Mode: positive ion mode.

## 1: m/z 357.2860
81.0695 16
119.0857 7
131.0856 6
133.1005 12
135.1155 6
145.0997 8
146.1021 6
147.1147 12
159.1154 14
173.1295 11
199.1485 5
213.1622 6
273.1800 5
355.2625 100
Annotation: Tentative composition C18H37N4O3+. This spectrum alone may not be enough to confirm it. Elutes at 569 s.

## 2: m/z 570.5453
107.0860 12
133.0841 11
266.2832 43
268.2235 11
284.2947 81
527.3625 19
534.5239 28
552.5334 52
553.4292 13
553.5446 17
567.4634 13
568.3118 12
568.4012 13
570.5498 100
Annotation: Mass differences fit H2O to 552.5334. Elutes at 579 s.

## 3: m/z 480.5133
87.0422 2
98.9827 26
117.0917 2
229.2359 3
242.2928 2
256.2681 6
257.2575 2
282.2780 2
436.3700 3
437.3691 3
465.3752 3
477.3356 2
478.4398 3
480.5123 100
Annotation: Tentative composition C32H66NO+. A better scan would help confirm this. Elutes at 565 s.

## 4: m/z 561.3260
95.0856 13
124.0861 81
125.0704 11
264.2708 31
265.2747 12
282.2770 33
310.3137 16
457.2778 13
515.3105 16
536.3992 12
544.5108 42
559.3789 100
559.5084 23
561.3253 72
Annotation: Small ions: 125.0704 C6H9N2O+, 95.0856 C7H11+. Elutes at 570 s.

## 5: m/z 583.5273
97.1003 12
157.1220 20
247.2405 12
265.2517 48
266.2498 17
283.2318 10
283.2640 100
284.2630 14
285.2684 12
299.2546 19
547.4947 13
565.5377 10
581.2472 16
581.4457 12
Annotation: Tentative composition C36H71O5+. Elutes at 573 s.

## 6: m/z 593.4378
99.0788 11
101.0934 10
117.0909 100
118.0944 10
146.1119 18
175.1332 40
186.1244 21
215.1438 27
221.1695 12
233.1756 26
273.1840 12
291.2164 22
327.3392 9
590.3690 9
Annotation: Tentatively the lipid HexCer 24:1;O3 (C30H57NO9, [M+NH4]+). A better scan would help confirm this. Elutes at 559 s.
Peak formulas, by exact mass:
- 291.2164 C15H31O5+
- 273.1840 C18H25O2+
- 233.1756 C15H23NO+•
- 117.0909 C6H13O2+
- 99.0788 C6H11O+

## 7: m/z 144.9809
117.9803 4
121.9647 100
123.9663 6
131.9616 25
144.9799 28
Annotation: Likely inorganic or metal-containing ion. Elutes at 625 s.

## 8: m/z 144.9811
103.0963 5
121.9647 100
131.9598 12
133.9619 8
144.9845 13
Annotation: Likely inorganic or metal-containing ion. Elutes at 585 s.

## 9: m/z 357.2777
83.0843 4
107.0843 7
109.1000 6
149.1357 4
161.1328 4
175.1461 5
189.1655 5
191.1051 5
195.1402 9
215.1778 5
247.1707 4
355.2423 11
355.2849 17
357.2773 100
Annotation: Ion formula C24H37O2+; adduct and structure open. A better scan would help confirm this. Elutes at 614 s.

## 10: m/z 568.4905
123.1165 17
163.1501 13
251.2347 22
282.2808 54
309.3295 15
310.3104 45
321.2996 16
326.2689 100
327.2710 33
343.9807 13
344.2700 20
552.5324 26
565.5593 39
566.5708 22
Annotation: Ion formula C34H66NO5+; adduct and structure open. A better scan would help confirm this. Elutes at 583 s.

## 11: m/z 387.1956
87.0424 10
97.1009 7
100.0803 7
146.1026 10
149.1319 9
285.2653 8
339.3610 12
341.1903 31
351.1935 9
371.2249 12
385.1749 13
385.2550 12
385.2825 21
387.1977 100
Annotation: Small ions: 149.1319 C11H17+, 97.1009 C7H13+. Elutes at 569 s.

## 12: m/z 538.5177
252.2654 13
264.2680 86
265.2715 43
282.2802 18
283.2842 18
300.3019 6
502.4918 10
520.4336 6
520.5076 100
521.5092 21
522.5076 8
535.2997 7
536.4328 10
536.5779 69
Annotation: Tentatively the lipid Cer 34:1;O2 (C34H67NO3, [M+H]+). A better scan would help confirm this. Elutes at 594 s.
Peak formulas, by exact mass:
- 520.5076 C34H66NO2+
- 502.4918 C34H64NO+
- 264.2680 C18H34N+
- 252.2654 C17H34N+

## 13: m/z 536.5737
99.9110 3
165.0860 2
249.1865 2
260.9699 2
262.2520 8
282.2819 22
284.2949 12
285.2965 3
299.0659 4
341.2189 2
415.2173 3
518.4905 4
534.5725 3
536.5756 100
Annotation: Tentative composition C36H74NO+. A better scan would help confirm this. Elutes at 565 s.

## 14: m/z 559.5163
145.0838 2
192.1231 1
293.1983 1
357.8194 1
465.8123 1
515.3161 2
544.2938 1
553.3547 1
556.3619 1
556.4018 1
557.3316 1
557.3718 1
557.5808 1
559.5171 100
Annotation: Tentative composition C34H68N2NaO2+. This ion alone may not settle the call. Elutes at 629 s.

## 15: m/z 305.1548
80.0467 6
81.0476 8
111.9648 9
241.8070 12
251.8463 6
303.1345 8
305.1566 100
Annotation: Tentative composition C16H22ClN4+. A better scan would help confirm this. Elutes at 570 s.

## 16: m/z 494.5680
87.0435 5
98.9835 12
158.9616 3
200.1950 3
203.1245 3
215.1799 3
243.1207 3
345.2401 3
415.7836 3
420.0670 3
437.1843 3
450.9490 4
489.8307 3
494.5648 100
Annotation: Tentative composition C34H72N+. A better scan would help confirm this. Elutes at 605 s.

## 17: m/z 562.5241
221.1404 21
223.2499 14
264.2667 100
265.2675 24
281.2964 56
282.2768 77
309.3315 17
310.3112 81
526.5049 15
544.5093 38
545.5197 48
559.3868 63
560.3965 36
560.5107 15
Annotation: Mass differences fit H2O to 544.5093. Elutes at 569 s.

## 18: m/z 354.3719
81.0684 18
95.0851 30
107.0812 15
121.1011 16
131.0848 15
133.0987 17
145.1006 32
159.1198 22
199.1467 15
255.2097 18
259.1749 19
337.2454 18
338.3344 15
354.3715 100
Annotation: Tentative composition C23H48NO+. A better scan would help confirm this. Elutes at 571 s.

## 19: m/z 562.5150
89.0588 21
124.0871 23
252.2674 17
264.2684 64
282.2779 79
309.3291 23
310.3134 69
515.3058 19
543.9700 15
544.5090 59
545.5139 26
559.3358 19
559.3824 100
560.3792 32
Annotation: Tentative composition C36H68NO3+. A better scan would help confirm this. Elutes at 567 s.

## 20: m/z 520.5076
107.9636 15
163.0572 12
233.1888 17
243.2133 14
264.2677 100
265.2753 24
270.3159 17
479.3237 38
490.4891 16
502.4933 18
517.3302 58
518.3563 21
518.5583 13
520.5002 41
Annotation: Tentative composition C34H66NO2+. Elutes at 593 s.

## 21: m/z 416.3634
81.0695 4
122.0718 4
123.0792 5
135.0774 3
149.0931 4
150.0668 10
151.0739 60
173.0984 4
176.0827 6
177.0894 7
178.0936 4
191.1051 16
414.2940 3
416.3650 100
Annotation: Small ions: 81.0695 C6H9+. Formula candidates: C26H46N3O+ (51% of fragment height). Elutes at 565 s.

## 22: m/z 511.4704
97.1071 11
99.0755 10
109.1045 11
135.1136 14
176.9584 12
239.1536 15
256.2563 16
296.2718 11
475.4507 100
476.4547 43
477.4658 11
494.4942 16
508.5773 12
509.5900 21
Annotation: Tentative composition C32H63O4+. Elutes at 575 s.

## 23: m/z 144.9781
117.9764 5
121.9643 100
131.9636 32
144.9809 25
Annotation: Likely inorganic or metal-containing ion. Elutes at 622 s.

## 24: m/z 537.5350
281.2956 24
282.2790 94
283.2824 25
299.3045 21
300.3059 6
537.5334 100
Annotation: C34H69N2O2+; most likely C34H68N2O2 as [M+H]+. No structure assigned. A better scan would help confirm this. Elutes at 626 s.
Ranked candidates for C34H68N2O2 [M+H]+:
- N-[2-(hexadecanoylamino)ethyl]hexadecanamide, CCCCCCCCCCCCCCCC(=O)NCCNC(=O)CCCCCCCCCCCCCCC, p=0.45
- other, p=0.55
Peak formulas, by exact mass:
- 537.5334 C34H69N2O2+ (precursor)
- 299.3045 C18H39N2O+
- 282.2790 C18H36NO+

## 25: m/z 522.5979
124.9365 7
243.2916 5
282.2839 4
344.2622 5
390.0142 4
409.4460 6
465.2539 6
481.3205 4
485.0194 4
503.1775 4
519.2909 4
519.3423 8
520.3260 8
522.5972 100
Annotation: Tentative composition C36H76N+. Elutes at 629 s.

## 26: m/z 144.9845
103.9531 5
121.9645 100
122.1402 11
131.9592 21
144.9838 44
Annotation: Probably not a sample metabolite as such: chromium adduct ion, CrC2H7NO3+. Elutes at 592 s.

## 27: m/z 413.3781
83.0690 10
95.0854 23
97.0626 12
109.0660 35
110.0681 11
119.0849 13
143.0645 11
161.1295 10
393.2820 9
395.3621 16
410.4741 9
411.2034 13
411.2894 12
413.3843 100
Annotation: Small ions: 119.0849 C9H11+, 95.0854 C7H11+. Elutes at 591 s.

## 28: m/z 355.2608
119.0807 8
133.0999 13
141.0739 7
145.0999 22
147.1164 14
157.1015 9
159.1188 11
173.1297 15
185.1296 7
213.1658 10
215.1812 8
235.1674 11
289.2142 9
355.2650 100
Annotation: Small ions: 147.1164 C11H15+, 145.0999 C11H13+, 133.0999 C10H13+, 119.0807 C4H11N2O2+. Elutes at 587 s.

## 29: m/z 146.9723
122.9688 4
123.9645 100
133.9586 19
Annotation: Likely inorganic or metal-containing ion. Elutes at 628 s.

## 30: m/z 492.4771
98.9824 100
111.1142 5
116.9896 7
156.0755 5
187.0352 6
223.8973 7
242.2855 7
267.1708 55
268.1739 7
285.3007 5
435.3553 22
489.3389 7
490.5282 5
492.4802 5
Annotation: Ion formula C32H62NO2+; adduct and structure open. A better scan would help confirm this. Much of the strong signal is not assigned to this ion. Elutes at 560 s.

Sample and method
Sample origin: Homo sapiens
MS platform: maXis
Study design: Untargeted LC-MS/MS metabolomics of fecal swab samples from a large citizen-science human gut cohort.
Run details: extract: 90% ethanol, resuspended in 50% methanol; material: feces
Title: AmericanGut3K dataset
